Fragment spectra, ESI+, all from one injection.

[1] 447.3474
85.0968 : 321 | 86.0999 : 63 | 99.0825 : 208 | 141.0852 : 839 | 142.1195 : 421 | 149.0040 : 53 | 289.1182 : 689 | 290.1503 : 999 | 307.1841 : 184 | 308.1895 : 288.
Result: Tentative composition C28H47O4+. Some main peaks are unassigned, so the spectrum may be mixed. Elutes at 21.5 min.

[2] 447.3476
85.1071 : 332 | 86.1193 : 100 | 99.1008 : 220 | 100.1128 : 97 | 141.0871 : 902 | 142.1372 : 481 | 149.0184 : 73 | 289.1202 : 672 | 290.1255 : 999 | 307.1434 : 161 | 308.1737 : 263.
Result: Tentative composition C28H47O4+. A better scan would help confirm this. Some main peaks are unassigned, so the spectrum may be mixed. Elutes at 21.1 min.

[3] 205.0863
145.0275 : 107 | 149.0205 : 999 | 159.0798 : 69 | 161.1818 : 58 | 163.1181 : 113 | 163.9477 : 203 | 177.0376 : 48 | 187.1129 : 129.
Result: Ion formula C12H13O3+; adduct and structure open. A better scan would help confirm this. Some main peaks are unassigned, so the spectrum may be mixed. Elutes at 20.6 min.

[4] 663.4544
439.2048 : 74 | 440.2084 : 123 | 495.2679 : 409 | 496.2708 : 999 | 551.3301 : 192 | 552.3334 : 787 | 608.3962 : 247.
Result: [M+H]+ of C42H63O4P, probably Tris(2,4-di-tert-butylphenyl)phosphate, CC(C)(C)c1ccc(OP(=O)(Oc2ccc(C(C)(C)C)cc2C(C)(C)C)Oc2ccc(C(C)(C)C)cc2C(C)(C)C)c(C(C)(C)C)c1. Elutes at 20.9 min.

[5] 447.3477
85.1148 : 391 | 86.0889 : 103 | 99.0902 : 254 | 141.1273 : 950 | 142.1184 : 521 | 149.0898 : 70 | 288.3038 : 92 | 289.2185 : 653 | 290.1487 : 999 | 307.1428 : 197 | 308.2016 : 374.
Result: Tentative composition C28H47O4+. Elutes at 19.8 min.

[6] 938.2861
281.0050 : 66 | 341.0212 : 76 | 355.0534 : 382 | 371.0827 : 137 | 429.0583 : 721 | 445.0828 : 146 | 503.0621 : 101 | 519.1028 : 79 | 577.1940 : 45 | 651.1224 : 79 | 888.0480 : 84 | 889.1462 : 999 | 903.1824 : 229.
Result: Reads as siloxane background ion. A better scan would help confirm this. Estimated probability 0.93. Elutes at 20.2 min.

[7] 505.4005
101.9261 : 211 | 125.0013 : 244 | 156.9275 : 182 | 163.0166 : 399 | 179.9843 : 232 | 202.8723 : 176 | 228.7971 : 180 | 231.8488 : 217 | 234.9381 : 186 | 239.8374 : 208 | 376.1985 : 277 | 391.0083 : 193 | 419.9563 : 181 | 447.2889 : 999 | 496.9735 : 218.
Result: Tentative composition C30H53N2O4+. A better scan would help confirm this. Some main peaks are unassigned, so the spectrum may be mixed. Elutes at 20.6 min.

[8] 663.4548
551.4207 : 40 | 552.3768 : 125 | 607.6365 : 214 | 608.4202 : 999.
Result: Ion formula C42H64O4P+; adduct and structure open. A better scan would help confirm this. Elutes at 21.1 min.

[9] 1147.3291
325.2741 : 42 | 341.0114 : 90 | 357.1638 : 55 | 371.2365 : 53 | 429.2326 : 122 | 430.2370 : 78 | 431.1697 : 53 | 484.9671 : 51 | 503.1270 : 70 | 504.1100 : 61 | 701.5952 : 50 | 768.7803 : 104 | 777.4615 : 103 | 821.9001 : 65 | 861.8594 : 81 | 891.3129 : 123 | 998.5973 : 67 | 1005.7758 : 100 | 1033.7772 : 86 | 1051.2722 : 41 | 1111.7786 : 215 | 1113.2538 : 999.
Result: Tentative composition C54H60NaO26+. Some main peaks are unassigned, so the spectrum may be mixed. Elutes at 21.4 min.

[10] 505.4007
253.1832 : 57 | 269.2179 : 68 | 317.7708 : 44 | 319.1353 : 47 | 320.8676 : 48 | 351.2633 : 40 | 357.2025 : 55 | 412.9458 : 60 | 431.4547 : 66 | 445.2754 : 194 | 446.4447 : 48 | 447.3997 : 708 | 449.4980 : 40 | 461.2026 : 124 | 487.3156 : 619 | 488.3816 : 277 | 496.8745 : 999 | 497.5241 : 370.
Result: Tentative composition C30H53N2O4+. A better scan would help confirm this. Some main peaks are unassigned, so the spectrum may be mixed. Elutes at 20.8 min.

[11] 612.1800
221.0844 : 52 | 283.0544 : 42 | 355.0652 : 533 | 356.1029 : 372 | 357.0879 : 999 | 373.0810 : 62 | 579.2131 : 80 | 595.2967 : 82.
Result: Reads as siloxane background ion. A better scan would help confirm this. Estimated probability 0.90. Elutes at 20.5 min.

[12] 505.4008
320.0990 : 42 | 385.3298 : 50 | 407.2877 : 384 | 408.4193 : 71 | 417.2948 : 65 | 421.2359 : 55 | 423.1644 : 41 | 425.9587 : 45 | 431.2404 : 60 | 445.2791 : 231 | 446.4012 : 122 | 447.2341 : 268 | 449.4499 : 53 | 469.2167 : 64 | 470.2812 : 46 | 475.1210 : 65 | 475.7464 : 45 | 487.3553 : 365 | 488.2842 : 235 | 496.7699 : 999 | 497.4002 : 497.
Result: Tentative composition C30H53N2O4+. A better scan would help confirm this. Elutes at 21.2 min.

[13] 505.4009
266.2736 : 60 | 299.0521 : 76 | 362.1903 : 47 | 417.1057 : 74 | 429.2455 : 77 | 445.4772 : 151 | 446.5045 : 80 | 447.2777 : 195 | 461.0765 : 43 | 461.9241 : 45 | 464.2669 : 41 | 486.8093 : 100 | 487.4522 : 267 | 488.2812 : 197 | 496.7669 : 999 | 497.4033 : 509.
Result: Tentative composition C30H53N2O4+. A better scan would help confirm this. Some main peaks are unassigned, so the spectrum may be mixed. Elutes at 19.8 min.

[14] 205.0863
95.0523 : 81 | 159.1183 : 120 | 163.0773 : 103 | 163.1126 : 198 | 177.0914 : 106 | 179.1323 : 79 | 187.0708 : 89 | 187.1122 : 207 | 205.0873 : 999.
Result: Ion formula C12H13O3+; adduct and structure open. A better scan would help confirm this. Elutes at 20.6 min.

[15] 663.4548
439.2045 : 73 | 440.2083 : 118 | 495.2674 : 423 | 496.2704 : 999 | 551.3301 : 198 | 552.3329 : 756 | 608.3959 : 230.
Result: [M+H]+ of C42H63O4P, probably Tris(2,4-di-tert-butylphenyl)phosphate, CC(C)(C)c1ccc(OP(=O)(Oc2ccc(C(C)(C)C)cc2C(C)(C)C)Oc2ccc(C(C)(C)C)cc2C(C)(C)C)c(C(C)(C)C)c1. Elutes at 21.1 min.

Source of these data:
MS platform: LTQ Velos ETD
Run type: pooled QC
Method: LC-MS/MS lipidomics, positive mode
Dataset: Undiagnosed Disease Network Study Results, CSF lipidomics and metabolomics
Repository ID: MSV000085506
